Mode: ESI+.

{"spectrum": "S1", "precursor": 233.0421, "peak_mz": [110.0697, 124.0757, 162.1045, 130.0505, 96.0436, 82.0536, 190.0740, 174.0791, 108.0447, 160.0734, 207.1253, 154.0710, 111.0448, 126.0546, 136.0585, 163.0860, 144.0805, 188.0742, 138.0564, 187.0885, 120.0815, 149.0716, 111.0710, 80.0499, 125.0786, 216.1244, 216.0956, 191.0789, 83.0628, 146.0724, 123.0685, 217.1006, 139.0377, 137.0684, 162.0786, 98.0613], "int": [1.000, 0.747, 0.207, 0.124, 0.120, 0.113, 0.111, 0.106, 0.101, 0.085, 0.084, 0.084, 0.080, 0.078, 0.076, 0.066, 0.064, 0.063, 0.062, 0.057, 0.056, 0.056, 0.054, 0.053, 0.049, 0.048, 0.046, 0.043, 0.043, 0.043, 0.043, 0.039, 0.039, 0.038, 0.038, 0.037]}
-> Ion formula probably C10H10NaO5+. This ion alone may not settle the call. Some main peaks are unassigned, so the spectrum may be mixed. Retention 0.3 min.

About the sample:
Source given for the study: food metagenome
Acquired on: maXis
Preparation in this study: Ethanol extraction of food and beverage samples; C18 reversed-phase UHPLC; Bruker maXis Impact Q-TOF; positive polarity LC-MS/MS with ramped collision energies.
Material: food and beverage
Method: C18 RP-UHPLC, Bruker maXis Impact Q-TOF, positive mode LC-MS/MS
Extract: ethanol
Dataset: Global Foodomics dataset 3500
Accession: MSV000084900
